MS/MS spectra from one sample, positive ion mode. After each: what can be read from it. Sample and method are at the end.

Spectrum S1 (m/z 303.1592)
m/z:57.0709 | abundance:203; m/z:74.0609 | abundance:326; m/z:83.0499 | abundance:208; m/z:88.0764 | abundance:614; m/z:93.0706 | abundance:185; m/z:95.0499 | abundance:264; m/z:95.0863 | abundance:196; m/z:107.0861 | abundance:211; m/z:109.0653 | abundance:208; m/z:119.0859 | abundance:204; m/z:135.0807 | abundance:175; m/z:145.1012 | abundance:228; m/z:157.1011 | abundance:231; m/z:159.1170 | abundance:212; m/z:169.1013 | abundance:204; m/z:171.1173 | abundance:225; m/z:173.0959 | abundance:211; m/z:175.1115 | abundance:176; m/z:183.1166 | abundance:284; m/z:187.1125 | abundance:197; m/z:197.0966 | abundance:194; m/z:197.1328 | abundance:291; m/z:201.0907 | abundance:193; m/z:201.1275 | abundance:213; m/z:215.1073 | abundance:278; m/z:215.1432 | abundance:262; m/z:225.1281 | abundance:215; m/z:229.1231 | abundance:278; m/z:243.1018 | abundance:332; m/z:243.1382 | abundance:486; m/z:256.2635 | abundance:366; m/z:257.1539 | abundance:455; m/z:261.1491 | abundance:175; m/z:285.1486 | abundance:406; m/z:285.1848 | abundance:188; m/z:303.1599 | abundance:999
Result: Composition C18H23O4+; not identified further. Retention 8.5 min.
Annotated peaks: 303.1599 precursor; 285.1486 C18H21O3+ loss of H2O; 261.1491 C16H21O3+ loss of C2H2O; 257.1539 C17H21O2+ loss of CH2O2; 243.1382 C16H19O2+ loss of C2H4O2; 243.1018 C15H15O3+ loss of C3H8O; 229.1231 C15H17O2+ loss of C3H6O2; 225.1281 C16H17O+ loss of C2H6O3; 215.1432 C15H19O+ loss of C3H4O3; 215.1073 C14H15O2+ loss of C4H8O2; 201.1275 C14H17O+; 201.0907 C13H13O2+; 197.1328 C15H17+; 197.0966 C14H13O+; 187.1125 C13H15O+; 183.1166 C14H15+; 175.1115 C12H15O+; 173.0959 C12H13O+; 171.1173 C13H15+; 169.1013 C13H13+; 159.1170 C12H15+; 157.1011 C12H13+; 145.1012 C11H13+; 135.0807 C9H11O+; 119.0859 C9H11+; 109.0653 C7H9O+; 107.0861 C8H11+; 95.0863 C7H11+; 95.0499 C6H7O+; 93.0706 C7H9+; 83.0499 C5H7O+; 57.0709 C4H9+

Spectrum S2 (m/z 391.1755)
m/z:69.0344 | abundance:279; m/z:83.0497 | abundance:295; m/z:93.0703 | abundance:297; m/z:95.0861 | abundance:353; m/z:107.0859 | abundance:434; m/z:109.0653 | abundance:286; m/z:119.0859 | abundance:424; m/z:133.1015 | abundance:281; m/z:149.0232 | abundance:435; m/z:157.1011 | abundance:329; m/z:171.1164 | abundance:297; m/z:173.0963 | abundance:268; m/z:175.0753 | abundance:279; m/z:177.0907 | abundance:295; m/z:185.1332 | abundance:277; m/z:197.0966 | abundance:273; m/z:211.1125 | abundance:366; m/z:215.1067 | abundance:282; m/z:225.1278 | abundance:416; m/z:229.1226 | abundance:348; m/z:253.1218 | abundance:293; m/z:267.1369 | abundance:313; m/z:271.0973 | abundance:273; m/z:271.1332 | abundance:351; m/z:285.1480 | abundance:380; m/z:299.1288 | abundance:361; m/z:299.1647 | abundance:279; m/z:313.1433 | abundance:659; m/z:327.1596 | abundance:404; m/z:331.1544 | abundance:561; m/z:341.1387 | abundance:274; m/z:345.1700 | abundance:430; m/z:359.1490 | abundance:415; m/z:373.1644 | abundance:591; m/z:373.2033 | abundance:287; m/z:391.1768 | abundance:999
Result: Ion C21H27O7+, likely [M+H]+ of C21H26O7; structure open. Retention 7.8 min.
Candidates for C21H26O7 [M+H]+, with the chance of each: 49% Salvinorin B, COC(=O)C1CC(O)C(=O)C2C1(C)CCC1C(=O)OC(c3ccoc3)CC12C; 10% COC1C(=O)C=C(C)C2CC3OC(=O)CC4C(C)C(=O)C5(O)OCC34C5C21C; 4% C=C1CC23CC1(O)CCC2C12C=COC(O1)C(C)(C(=O)OC)C2C3C(=O)OC; 37% other
Annotated peaks: 391.1768 precursor; 373.1644 C21H25O6+ loss of H2O; 359.1490 C20H23O6+ loss of CH4O; 345.1700 C20H25O5+ loss of CH2O2; 341.1387 C20H21O5+ loss of CH6O2; 331.1544 C19H23O5+ loss of C2H4O2; 327.1596 C20H23O4+ loss of CH2O2 + H2O; 313.1433 C19H21O4+ loss of C2H6O3; 299.1647 C19H23O3+ loss of C2H4O4; 299.1288 C18H19O4+ loss of C3H8O3; 271.1332 C17H19O3+; 271.0973 C16H15O4+; 229.1226 C15H17O2+; 225.1278 C16H17O+; 215.1067 C14H15O2+; 211.1125 C15H15O+; 197.0966 C14H13O+; 185.1332 C14H17+; 177.0907 C11H13O2+; 175.0753 C11H11O2+; 173.0963 C12H13O+; 157.1011 C12H13+; 149.0232 C8H5O3+; 119.0859 C9H11+; 109.0653 C7H9O+; 107.0859 C8H11+; 95.0861 C7H11+; 93.0703 C7H9+; 83.0497 C5H7O+; 69.0344 C4H5O+

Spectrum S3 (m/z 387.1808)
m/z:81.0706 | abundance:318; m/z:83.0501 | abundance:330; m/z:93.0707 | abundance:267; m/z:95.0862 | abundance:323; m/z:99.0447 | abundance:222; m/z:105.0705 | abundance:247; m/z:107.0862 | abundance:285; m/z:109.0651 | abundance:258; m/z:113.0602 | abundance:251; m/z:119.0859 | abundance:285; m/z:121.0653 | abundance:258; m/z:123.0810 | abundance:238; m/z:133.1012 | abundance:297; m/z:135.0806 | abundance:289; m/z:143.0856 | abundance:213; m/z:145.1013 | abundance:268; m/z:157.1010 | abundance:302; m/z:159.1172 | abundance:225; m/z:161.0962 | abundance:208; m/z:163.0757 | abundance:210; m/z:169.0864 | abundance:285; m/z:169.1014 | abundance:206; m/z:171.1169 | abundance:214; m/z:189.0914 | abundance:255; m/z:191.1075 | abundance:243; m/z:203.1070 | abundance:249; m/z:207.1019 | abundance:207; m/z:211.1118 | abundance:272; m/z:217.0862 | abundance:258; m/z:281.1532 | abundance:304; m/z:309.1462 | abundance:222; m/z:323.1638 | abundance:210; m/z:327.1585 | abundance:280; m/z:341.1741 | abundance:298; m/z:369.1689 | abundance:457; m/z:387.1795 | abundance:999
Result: Composition C22H27O6+; not identified further. Retention 7.7 min.
Annotated peaks: 387.1795 precursor; 341.1741 C21H25O4+ loss of CH2O2; 327.1585 C20H23O4+ loss of C2H4O2; 323.1638 C21H23O3+ loss of CH2O2 + H2O; 281.1532 C19H21O2+; 217.0862 C13H13O3+; 211.1118 C15H15O+; 207.1019 C12H15O3+; 203.1070 C13H15O2+; 191.1075 C12H15O2+; 189.0914 C12H13O2+; 171.1169 C13H15+; 169.1014 C13H13+; 169.0864 C9H13O3+; 163.0757 C10H11O2+; 161.0962 C11H13O+; 159.1172 C12H15+; 157.1010 C12H13+; 145.1013 C11H13+; 143.0856 C11H11+; 135.0806 C9H11O+; 121.0653 C8H9O+; 119.0859 C9H11+; 113.0602 C6H9O2+; 109.0651 C7H9O+; 107.0862 C8H11+; 105.0705 C8H9+; 99.0447 C5H7O2+; 95.0862 C7H11+; 93.0707 C7H9+; 83.0501 C5H7O+; 81.0706 C6H9+

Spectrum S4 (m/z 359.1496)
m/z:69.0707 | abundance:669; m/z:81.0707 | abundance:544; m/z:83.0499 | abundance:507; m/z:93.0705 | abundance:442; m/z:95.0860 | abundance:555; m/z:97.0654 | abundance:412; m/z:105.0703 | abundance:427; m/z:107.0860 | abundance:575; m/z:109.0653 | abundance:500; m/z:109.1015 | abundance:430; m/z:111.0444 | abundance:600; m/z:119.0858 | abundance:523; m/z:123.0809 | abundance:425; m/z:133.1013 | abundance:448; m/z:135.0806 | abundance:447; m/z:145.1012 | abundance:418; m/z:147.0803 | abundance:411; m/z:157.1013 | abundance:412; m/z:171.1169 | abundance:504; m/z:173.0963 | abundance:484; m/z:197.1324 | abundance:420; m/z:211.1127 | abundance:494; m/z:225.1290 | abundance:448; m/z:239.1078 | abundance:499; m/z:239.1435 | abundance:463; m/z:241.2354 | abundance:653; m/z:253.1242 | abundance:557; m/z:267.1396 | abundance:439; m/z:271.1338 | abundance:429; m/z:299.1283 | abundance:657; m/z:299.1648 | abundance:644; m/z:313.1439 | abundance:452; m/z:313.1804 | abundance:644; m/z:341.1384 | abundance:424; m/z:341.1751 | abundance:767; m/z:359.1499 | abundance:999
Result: Composition C20H23O6+; not identified further. Retention 8.0 min.
Annotated peaks: 359.1499 precursor; 341.1384 C20H21O5+ loss of H2O; 313.1439 C19H21O4+ loss of CH2O2; 299.1283 C18H19O4+ loss of C2H4O2; 271.1338 C17H19O3+ loss of C3H4O3; 267.1396 C18H19O2+ loss of C2H4O4; 253.1242 C17H17O2+; 239.1435 C17H19O+; 239.1078 C16H15O2+; 225.1290 C16H17O+; 211.1127 C15H15O+; 197.1324 C15H17+; 173.0963 C12H13O+; 171.1169 C13H15+; 157.1013 C12H13+; 147.0803 C10H11O+; 145.1012 C11H13+; 135.0806 C9H11O+; 119.0858 C9H11+; 111.0444 C6H7O2+; 109.1015 C8H13+; 109.0653 C7H9O+; 107.0860 C8H11+; 105.0703 C8H9+; 97.0654 C6H9O+; 95.0860 C7H11+; 93.0705 C7H9+; 83.0499 C5H7O+; 81.0707 C6H9+; 69.0707 C5H9+

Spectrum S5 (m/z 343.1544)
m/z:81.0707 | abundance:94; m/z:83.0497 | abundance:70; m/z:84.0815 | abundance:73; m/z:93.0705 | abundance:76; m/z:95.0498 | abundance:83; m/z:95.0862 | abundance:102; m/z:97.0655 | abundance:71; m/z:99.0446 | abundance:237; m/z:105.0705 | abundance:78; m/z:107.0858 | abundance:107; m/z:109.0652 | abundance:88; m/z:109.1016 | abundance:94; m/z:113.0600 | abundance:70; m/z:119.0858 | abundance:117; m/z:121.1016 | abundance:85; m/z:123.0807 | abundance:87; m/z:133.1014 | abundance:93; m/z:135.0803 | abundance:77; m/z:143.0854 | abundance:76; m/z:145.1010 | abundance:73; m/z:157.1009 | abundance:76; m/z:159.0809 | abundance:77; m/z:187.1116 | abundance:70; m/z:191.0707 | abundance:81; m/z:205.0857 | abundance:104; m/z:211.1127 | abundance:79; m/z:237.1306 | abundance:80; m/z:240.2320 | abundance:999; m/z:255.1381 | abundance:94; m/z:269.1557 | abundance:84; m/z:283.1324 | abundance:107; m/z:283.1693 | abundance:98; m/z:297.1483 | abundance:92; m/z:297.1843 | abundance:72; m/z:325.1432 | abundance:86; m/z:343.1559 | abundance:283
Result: Composition C20H23O5+; not identified further. Retention 8.0 min.

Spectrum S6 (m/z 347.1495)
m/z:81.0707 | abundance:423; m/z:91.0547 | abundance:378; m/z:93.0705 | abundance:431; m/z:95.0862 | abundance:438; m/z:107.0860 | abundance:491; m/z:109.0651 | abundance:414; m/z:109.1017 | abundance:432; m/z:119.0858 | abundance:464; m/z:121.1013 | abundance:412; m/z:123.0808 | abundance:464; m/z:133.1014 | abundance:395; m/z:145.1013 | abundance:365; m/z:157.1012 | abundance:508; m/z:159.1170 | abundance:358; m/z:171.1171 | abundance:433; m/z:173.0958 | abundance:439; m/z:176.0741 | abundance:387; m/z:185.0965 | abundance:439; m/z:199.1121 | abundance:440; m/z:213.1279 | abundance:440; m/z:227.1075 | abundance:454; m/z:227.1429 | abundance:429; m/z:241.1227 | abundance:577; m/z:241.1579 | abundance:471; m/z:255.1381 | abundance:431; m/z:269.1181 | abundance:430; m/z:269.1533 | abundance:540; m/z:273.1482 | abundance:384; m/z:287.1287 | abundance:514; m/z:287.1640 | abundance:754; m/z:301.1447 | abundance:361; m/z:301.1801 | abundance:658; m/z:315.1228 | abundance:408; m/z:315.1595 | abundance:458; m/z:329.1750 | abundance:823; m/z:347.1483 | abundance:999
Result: Composition C19H23O6+; not identified further. Retention 9.1 min.
Annotated peaks: 347.1483 precursor; 315.1228 C18H19O5+ loss of CH4O; 301.1447 C18H21O4+ loss of CH2O2; 287.1287 C17H19O4+ loss of C2H4O2; 273.1482 C17H21O3+ loss of C2H2O3; 269.1533 C18H21O2+ loss of CH2O4; 269.1181 C17H17O3+ loss of C2H6O3; 255.1381 C17H19O2+ loss of C2H4O4; 241.1227 C16H17O2+; 227.1429 C16H19O+; 227.1075 C15H15O2+; 213.1279 C15H17O+; 199.1121 C14H15O+; 185.0965 C13H13O+; 173.0958 C12H13O+; 171.1171 C13H15+; 159.1170 C12H15+; 157.1012 C12H13+; 145.1013 C11H13+; 119.0858 C9H11+; 109.1017 C8H13+; 109.0651 C7H9O+; 107.0860 C8H11+; 95.0862 C7H11+; 93.0705 C7H9+; 91.0547 C7H7+; 81.0707 C6H9+

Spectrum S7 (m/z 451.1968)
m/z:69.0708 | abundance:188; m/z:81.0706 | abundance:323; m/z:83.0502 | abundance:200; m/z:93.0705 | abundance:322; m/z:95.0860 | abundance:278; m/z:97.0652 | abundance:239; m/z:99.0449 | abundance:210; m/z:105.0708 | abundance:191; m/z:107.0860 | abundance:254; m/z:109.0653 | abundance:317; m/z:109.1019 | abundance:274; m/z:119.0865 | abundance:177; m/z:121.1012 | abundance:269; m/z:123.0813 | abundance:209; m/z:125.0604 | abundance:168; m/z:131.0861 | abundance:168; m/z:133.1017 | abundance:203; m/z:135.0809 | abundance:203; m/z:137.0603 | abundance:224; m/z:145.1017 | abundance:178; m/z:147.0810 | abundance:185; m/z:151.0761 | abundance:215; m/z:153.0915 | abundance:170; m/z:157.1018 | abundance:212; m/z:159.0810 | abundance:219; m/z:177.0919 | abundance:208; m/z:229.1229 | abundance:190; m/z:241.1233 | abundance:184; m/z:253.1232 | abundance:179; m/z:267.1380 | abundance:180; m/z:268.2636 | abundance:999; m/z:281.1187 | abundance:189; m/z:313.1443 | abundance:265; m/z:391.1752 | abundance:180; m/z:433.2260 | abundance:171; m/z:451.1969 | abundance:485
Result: Tentative composition C23H31O9+. Retention 8.9 min.
Annotated peaks: 451.1969 precursor; 391.1752 C21H27O7+ loss of C2H4O2; 313.1443 C19H21O4+; 267.1380 C18H19O2+; 253.1232 C17H17O2+; 241.1233 C16H17O2+; 229.1229 C15H17O2+; 177.0919 C11H13O2+; 159.0810 C11H11O+; 157.1018 C12H13+; 153.0915 C9H13O2+; 151.0761 C9H11O2+; 147.0810 C10H11O+; 145.1017 C11H13+; 137.0603 C8H9O2+; 135.0809 C9H11O+; 131.0861 C10H11+; 125.0604 C7H9O2+; 119.0865 C9H11+; 109.1019 C8H13+; 109.0653 C7H9O+; 107.0860 C8H11+; 105.0708 C8H9+; 99.0449 C5H7O2+; 97.0652 C6H9O+; 95.0860 C7H11+; 93.0705 C7H9+; 83.0502 C5H7O+; 81.0706 C6H9+; 69.0708 C5H9+

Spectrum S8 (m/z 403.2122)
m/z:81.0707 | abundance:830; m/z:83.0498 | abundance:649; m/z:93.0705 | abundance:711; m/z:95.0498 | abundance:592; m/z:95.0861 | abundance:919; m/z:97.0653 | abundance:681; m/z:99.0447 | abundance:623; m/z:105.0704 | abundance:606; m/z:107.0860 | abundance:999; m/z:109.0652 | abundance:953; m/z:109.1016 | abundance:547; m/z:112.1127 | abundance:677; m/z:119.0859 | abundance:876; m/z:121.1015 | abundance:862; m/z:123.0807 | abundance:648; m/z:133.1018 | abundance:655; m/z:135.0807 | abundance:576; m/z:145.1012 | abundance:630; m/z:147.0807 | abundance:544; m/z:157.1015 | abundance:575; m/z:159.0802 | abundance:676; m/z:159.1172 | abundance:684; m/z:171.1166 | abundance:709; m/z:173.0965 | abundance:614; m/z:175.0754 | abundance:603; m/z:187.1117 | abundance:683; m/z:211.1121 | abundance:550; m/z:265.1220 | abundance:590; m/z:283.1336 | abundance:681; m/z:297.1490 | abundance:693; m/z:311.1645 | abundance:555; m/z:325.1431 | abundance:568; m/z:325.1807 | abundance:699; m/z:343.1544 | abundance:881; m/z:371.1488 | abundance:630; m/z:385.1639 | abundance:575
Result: Ion C23H31O6+, likely [M+H]+ of C23H30O6; structure open. Retention 8.9 min.
Annotated peaks: 343.1544 C20H23O5+ loss of C3H8O; 325.1807 C21H25O3+ loss of C2H6O3; 325.1431 C20H21O4+ loss of C3H10O2; 311.1645 C20H23O3+ loss of C3H8O3; 297.1490 C19H21O3+; 283.1336 C18H19O3+; 211.1121 C15H15O+; 187.1117 C13H15O+; 175.0754 C11H11O2+; 173.0965 C12H13O+; 171.1166 C13H15+; 159.1172 C12H15+; 159.0802 C11H11O+; 157.1015 C12H13+; 147.0807 C10H11O+; 145.1012 C11H13+; 135.0807 C9H11O+; 119.0859 C9H11+; 109.1016 C8H13+; 109.0652 C7H9O+; 107.0860 C8H11+; 105.0704 C8H9+; 99.0447 C5H7O2+; 97.0653 C6H9O+; 95.0861 C7H11+; 95.0498 C6H7O+; 93.0705 C7H9+; 83.0498 C5H7O+; 81.0707 C6H9+

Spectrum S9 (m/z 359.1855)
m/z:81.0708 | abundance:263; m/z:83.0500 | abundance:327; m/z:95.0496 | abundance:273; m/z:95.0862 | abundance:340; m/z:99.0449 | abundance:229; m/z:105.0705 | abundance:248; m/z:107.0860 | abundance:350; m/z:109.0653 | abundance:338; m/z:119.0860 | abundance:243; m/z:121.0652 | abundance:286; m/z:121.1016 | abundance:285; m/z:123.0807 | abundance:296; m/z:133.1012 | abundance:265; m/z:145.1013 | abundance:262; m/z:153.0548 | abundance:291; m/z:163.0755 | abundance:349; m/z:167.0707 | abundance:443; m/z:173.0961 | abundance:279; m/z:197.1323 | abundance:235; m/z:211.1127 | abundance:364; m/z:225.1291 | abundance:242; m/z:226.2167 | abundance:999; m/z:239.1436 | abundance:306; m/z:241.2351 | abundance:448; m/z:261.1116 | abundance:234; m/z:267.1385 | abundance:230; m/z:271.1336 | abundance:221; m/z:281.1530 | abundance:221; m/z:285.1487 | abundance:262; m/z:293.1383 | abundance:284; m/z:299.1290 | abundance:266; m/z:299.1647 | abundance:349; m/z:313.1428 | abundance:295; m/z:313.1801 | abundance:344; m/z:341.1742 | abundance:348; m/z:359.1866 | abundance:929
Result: Composition C21H27O5+; not identified further. Retention 8.3 min.
Annotated peaks: 359.1866 precursor; 341.1742 C21H25O4+ loss of H2O; 313.1801 C20H25O3+ loss of CH2O2; 299.1647 C19H23O3+ loss of C2H4O2; 299.1290 C18H19O4+ loss of C3H8O; 293.1383 C16H21O5+ loss of C5H6; 285.1487 C18H21O3+ loss of C3H6O2; 271.1336 C17H19O3+ loss of C4H8O2; 267.1385 C18H19O2+ loss of C3H8O3; 239.1436 C17H19O+; 225.1291 C16H17O+; 211.1127 C15H15O+; 197.1323 C15H17+; 173.0961 C12H13O+; 167.0707 C9H11O3+; 163.0755 C10H11O2+; 153.0548 C8H9O3+; 145.1013 C11H13+; 121.0652 C8H9O+; 119.0860 C9H11+; 109.0653 C7H9O+; 107.0860 C8H11+; 105.0705 C8H9+; 99.0449 C5H7O2+; 95.0862 C7H11+; 95.0496 C6H7O+; 83.0500 C5H7O+; 81.0708 C6H9+

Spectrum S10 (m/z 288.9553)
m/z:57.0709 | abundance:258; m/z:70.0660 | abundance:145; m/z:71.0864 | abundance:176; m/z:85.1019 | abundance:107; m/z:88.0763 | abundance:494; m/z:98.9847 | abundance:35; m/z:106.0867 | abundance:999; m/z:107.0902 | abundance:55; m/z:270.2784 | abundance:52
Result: Low-mass fragments fit 88.0763 C4H10NO+, 85.1019 C6H13+, 71.0864 C5H11+, 70.0660 C4H8N+, 57.0709 C4H9+. Retention 8.7 min.

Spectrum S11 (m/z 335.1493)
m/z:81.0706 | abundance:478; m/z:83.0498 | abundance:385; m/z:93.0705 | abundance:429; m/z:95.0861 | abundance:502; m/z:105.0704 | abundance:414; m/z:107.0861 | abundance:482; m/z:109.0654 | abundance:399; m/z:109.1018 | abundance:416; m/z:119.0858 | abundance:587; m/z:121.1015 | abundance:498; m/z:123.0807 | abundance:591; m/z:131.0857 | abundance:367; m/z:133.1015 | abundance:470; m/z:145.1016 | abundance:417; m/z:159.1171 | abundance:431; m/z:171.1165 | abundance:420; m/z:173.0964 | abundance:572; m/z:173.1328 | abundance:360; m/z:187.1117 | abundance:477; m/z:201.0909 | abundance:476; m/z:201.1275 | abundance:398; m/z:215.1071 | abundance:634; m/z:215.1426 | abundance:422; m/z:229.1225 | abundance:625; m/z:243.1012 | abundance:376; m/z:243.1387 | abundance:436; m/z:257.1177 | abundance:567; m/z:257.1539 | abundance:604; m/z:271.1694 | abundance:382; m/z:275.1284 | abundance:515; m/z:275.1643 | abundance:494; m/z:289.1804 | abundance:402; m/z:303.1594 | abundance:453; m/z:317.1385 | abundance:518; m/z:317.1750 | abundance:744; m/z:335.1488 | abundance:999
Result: Composition C18H23O6+; not identified further. Retention 9.1 min.
Annotated peaks: 335.1488 precursor; 317.1385 C18H21O5+ loss of H2O; 275.1284 C16H19O4+ loss of C2H4O2; 257.1539 C17H21O2+ loss of CH2O4; 257.1177 C16H17O3+ loss of C2H6O3; 243.1387 C16H19O2+ loss of C2H4O4; 243.1012 C15H15O3+ loss of C3H8O3; 229.1225 C15H17O2+; 215.1426 C15H19O+; 215.1071 C14H15O2+; 201.1275 C14H17O+; 201.0909 C13H13O2+; 187.1117 C13H15O+; 173.1328 C13H17+; 173.0964 C12H13O+; 159.1171 C12H15+; 145.1016 C11H13+; 131.0857 C10H11+; 119.0858 C9H11+; 109.1018 C8H13+; 109.0654 C7H9O+; 107.0861 C8H11+; 105.0704 C8H9+; 95.0861 C7H11+; 93.0705 C7H9+; 83.0498 C5H7O+; 81.0706 C6H9+

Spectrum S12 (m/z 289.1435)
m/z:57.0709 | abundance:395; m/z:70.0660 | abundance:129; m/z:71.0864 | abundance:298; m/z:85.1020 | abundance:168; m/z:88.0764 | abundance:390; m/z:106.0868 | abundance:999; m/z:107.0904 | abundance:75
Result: Low-mass fragments fit 106.0868 C4H12NO2+, 88.0764 C4H10NO+, 85.1020 C6H13+, 71.0864 C5H11+, 70.0660 C4H8N+, 57.0709 C4H9+. Retention 8.3 min.

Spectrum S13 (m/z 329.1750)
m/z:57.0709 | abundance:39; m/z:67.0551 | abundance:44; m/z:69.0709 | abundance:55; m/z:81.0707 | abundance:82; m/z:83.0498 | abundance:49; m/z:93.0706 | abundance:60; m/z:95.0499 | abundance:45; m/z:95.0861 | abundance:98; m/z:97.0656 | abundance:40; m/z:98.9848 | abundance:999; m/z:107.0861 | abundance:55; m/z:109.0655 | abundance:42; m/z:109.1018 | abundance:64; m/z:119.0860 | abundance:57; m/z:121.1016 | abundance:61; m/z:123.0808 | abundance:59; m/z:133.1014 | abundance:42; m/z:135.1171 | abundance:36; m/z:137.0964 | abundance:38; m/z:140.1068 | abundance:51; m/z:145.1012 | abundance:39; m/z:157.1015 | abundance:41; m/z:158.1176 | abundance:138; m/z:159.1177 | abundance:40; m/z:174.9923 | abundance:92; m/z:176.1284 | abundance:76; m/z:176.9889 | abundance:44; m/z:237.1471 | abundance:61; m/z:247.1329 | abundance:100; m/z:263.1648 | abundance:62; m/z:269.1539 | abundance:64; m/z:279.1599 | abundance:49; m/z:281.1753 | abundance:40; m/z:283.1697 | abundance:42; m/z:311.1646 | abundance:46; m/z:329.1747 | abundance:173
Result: Composition C20H25O4+; not identified further. Much of the strong signal is not assigned to this ion. Retention 10.1 min.

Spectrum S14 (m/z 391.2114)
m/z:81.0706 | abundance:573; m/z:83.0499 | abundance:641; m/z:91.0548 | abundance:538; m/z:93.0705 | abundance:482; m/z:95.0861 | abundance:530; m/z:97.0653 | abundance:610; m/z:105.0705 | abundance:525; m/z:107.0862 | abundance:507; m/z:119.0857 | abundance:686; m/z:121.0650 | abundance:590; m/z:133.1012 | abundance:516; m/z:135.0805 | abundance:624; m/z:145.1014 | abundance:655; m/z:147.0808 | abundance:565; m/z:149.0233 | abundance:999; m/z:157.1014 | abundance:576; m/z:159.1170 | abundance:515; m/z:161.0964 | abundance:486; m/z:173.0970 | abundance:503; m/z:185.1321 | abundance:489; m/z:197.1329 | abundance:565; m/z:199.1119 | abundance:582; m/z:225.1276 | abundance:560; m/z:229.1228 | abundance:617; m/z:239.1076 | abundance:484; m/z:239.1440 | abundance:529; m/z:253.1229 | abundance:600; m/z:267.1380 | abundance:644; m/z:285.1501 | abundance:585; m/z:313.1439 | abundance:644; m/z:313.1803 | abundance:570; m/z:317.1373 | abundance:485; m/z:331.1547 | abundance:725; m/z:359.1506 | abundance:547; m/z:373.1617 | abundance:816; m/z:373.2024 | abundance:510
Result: Ion C22H31O6+, likely [M+H]+ of C22H30O6; structure open. Retention 8.9 min.
Annotated peaks: 373.2024 C22H29O5+ loss of H2O; 331.1547 C19H23O5+ loss of C3H8O; 313.1803 C20H25O3+ loss of C2H6O3; 313.1439 C19H21O4+ loss of C3H10O2; 285.1501 C18H21O3+; 239.1440 C17H19O+; 229.1228 C15H17O2+; 225.1276 C16H17O+; 199.1119 C14H15O+; 197.1329 C15H17+; 173.0970 C12H13O+; 161.0964 C11H13O+; 159.1170 C12H15+; 157.1014 C12H13+; 149.0233 C8H5O3+; 147.0808 C10H11O+; 145.1014 C11H13+; 135.0805 C9H11O+; 121.0650 C8H9O+; 119.0857 C9H11+; 107.0862 C8H11+; 105.0705 C8H9+; 97.0653 C6H9O+; 95.0861 C7H11+; 93.0705 C7H9+; 91.0548 C7H7+; 83.0499 C5H7O+; 81.0706 C6H9+

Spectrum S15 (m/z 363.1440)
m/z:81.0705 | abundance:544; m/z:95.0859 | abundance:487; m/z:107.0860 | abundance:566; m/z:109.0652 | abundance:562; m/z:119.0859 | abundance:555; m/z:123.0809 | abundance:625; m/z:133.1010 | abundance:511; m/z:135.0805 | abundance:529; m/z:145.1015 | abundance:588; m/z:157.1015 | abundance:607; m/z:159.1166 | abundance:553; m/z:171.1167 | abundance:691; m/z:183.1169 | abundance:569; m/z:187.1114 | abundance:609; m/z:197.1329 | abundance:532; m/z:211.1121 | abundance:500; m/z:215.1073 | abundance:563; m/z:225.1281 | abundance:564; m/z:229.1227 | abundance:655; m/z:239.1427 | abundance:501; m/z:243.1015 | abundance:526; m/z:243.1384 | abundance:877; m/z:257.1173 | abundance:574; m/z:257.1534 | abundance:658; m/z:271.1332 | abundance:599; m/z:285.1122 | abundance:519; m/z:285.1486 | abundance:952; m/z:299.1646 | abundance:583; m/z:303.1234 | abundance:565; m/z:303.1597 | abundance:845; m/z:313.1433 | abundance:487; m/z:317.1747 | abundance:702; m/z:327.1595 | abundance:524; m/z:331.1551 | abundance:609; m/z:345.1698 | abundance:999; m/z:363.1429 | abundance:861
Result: Ion C19H23O7+, likely [M+H]+ of C19H22O7; structure open. Retention 8.7 min.
Candidates for C19H22O7 [M+H]+, with the chance of each: 14% Nagilactone C, CC(C)c1oc(=O)cc2c1C(O)C1OC(=O)C3(C)C(O)C4OC4C2(C)C13; 4% CC1C(=O)OC2CC34C5OC(=O)C3(OC3OC(=O)C(C)C34C(C)C5C)C21; 82% other
Annotated peaks: 363.1429 precursor; 303.1234 C17H19O5+ loss of C2H4O2; 285.1486 C18H21O3+ loss of CH2O4; 285.1122 C17H17O4+ loss of C2H6O3; 271.1332 C17H19O3+ loss of C2H4O4; 257.1534 C17H21O2+; 257.1173 C16H17O3+; 243.1384 C16H19O2+; 243.1015 C15H15O3+; 239.1427 C17H19O+; 229.1227 C15H17O2+; 225.1281 C16H17O+; 215.1073 C14H15O2+; 211.1121 C15H15O+; 197.1329 C15H17+; 187.1114 C13H15O+; 183.1169 C14H15+; 171.1167 C13H15+; 159.1166 C12H15+; 157.1015 C12H13+; 145.1015 C11H13+; 135.0805 C9H11O+; 119.0859 C9H11+; 109.0652 C7H9O+; 107.0860 C8H11+; 95.0859 C7H11+; 81.0705 C6H9+

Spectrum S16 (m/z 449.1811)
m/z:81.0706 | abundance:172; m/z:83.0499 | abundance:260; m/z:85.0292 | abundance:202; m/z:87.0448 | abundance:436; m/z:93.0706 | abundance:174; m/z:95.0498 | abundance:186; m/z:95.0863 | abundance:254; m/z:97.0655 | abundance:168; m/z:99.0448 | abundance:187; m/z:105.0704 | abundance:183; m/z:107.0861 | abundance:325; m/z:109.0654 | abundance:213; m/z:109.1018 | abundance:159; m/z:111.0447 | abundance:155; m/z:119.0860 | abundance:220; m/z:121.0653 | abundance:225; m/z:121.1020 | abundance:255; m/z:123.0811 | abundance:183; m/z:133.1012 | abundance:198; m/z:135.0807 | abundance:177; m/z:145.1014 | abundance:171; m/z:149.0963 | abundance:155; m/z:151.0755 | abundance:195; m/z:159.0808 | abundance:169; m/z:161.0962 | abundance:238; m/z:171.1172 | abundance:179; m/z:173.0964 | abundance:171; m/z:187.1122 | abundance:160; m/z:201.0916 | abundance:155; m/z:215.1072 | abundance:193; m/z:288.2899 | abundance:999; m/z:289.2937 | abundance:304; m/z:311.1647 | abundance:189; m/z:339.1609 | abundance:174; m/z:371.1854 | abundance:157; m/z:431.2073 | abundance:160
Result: Low-mass fragments fit 171.1172 C13H15+, 145.1014 C11H13+, 121.0653 C8H9O+, 119.0860 C9H11+, 111.0447 C6H7O2+, 109.1018 C8H13+, 109.0654 C7H9O+, 107.0861 C8H11+, 105.0704 C8H9+, 99.0448 C5H7O2+, 97.0655 C6H9O+, 95.0863 C7H11+, 95.0498 C6H7O+, 93.0706 C7H9+, 87.0448 C4H7O2+, 85.0292 C4H5O2+, 83.0499 C5H7O+, 81.0706 C6H9+. Retention 8.2 min.

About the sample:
Source given for the study: environmental samples
Extract: PPL solid-phase extraction
Method: laboratory 12
Material: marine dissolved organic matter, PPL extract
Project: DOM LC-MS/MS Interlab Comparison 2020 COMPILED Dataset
